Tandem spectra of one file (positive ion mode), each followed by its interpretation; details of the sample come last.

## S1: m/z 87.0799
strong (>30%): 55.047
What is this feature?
Tentative composition C5H11O+. This scan alone may not settle the call. Some main peaks are unassigned, so the spectrum may be mixed. Retention time: 13.2 min.

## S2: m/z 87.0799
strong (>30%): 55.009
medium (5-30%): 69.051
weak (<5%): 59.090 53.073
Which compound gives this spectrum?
Tentative composition C5H11O+. This scan alone may not settle the call. Some main peaks are unassigned, so the spectrum may be mixed. Retention time: 13.2 min.

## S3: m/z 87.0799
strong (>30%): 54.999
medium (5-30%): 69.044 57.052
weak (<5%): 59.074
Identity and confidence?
Tentative composition C5H11O+. This scan alone may not settle the call. Some main peaks are unassigned, so the spectrum may be mixed. Retention time: 13.3 min.

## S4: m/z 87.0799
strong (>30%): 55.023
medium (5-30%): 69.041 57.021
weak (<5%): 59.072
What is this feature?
Tentative composition C5H11O+. This scan alone may not settle the call. Some main peaks are unassigned, so the spectrum may be mixed. Retention time: 13.3 min.

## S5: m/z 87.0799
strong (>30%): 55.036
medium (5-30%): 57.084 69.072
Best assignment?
The ion is C5H11O+. This scan alone may not settle the call. Some main peaks are unassigned, so the spectrum may be mixed. Retention time: 13.3 min.

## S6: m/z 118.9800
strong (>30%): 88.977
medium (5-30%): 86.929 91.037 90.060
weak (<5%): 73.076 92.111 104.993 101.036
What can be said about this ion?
Likely inorganic or metal-containing ion. This scan alone may not settle the call. Retention time: 13.4 min.

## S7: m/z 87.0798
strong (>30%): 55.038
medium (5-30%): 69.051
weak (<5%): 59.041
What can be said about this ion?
Tentative composition C5H11O+. This scan alone may not settle the call. Some main peaks are unassigned, so the spectrum may be mixed. Retention time: 13.4 min.

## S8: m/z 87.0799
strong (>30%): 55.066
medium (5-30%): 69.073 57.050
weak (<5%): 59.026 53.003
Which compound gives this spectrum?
Tentative composition C5H11O+. This scan alone may not settle the call. Some main peaks are unassigned, so the spectrum may be mixed. Retention time: 13.4 min.

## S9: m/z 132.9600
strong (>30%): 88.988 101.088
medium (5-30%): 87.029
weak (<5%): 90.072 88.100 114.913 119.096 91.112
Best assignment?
Likely inorganic or metal-containing ion. Retention time: 13.4 min.

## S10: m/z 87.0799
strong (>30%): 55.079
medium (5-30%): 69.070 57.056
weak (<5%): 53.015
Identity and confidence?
Neutral losses: H2O to 69.070. Tentative composition C5H11O+. This scan alone may not settle the call. Some main peaks are unassigned, so the spectrum may be mixed. Retention time: 13.4 min.

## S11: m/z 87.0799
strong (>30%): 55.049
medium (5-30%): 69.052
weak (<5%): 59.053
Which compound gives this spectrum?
Tentative composition C5H11O+. This scan alone may not settle the call. Some main peaks are unassigned, so the spectrum may be mixed. Retention time: 13.5 min.

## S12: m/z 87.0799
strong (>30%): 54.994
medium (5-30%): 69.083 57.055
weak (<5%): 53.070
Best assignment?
Tentative composition C5H11O+. This scan alone may not settle the call. Some main peaks are unassigned, so the spectrum may be mixed. Retention time: 13.5 min.

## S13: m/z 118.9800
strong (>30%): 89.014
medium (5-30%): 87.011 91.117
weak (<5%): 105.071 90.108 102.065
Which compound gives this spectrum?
Likely inorganic or metal-containing ion. This scan alone may not settle the call. Retention time: 13.5 min.

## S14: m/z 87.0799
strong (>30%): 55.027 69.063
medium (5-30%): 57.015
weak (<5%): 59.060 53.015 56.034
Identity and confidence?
The ion is C5H11O+. This scan alone may not settle the call. Some main peaks are unassigned, so the spectrum may be mixed. Retention time: 13.5 min.

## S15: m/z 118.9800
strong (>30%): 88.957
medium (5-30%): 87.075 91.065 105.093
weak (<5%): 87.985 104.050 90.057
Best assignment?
Likely inorganic or metal-containing ion. This scan alone may not settle the call. Retention time: 13.6 min.

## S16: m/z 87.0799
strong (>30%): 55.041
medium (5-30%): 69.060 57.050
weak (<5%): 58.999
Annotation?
Tentative composition C5H11O+. This scan alone may not settle the call. Some main peaks are unassigned, so the spectrum may be mixed. Retention time: 13.6 min.

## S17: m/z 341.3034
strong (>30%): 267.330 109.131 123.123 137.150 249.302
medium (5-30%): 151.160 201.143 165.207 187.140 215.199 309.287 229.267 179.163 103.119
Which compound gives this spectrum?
Tentative composition C21H41O3+. This scan alone may not settle the call. Some main peaks are unassigned, so the spectrum may be mixed. Retention time: 13.9 min.

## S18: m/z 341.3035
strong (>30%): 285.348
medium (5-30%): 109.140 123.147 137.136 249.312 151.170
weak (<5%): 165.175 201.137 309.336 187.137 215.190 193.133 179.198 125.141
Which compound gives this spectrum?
Tentative composition C21H41O3+. This scan alone may not settle the call. Some main peaks are unassigned, so the spectrum may be mixed. Retention time: 13.9 min.

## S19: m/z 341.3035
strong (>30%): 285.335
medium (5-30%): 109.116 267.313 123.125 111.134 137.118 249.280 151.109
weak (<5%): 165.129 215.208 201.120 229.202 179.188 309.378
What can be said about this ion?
Tentative composition C21H41O3+. This scan alone may not settle the call. Some main peaks are unassigned, so the spectrum may be mixed. Retention time: 13.9 min.

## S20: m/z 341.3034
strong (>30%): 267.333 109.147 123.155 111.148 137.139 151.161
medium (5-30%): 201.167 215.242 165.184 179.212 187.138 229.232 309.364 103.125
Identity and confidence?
Tentative composition C21H41O3+. This scan alone may not settle the call. Some main peaks are unassigned, so the spectrum may be mixed. Retention time: 13.9 min.

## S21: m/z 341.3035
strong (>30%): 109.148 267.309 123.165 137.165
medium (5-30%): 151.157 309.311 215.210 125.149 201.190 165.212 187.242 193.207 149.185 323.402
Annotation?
Tentative composition C21H41O3+. This scan alone may not settle the call. Some main peaks are unassigned, so the spectrum may be mixed. Retention time: 14.0 min.

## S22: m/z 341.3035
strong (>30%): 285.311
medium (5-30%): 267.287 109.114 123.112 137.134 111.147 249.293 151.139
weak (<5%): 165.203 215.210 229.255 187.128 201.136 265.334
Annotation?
Tentative composition C21H41O3+. This scan alone may not settle the call. Some main peaks are unassigned, so the spectrum may be mixed. Retention time: 14.0 min.

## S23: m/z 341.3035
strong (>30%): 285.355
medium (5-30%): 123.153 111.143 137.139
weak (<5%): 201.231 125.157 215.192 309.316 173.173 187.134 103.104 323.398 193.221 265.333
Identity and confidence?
Tentative composition C21H41O3+. This scan alone may not settle the call. Some main peaks are unassigned, so the spectrum may be mixed. Retention time: 14.0 min.

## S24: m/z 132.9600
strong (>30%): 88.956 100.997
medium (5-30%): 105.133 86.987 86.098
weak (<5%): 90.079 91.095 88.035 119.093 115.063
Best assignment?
Likely inorganic or metal-containing ion. This scan alone may not settle the call. Retention time: 14.0 min.

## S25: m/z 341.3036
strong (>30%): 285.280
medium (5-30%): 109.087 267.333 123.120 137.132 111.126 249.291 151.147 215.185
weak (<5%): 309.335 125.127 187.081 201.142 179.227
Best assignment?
Tentative composition C21H41O3+. Retention time: 14.0 min.

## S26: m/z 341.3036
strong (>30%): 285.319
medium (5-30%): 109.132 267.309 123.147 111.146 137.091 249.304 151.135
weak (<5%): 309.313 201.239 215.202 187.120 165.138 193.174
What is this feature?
Tentative composition C21H41O3+. This scan alone may not settle the call. Some main peaks are unassigned, so the spectrum may be mixed. Retention time: 14.0 min.

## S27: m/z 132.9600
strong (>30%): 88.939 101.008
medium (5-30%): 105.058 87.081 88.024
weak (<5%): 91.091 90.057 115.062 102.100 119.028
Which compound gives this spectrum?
Likely inorganic or metal-containing ion. This scan alone may not settle the call. Retention time: 14.0 min.

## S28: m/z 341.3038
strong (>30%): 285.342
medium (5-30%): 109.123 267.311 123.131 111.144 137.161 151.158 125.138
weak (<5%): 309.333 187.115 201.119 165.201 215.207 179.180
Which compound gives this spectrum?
Tentative composition C21H41O3+. This scan alone may not settle the call. Some main peaks are unassigned, so the spectrum may be mixed. Retention time: 14.0 min.

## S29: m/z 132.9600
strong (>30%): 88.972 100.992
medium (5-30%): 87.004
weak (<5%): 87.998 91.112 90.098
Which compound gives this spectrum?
Likely inorganic or metal-containing ion. This scan alone may not settle the call. Retention time: 14.0 min.

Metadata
Organism or sample type: Homo sapiens
Mass spectrometer: LTQ Orbitrap Velos (Thermo Scientific)
Preparation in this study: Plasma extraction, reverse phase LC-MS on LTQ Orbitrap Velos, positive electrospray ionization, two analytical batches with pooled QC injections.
This injection: material: maternal plasma
Study: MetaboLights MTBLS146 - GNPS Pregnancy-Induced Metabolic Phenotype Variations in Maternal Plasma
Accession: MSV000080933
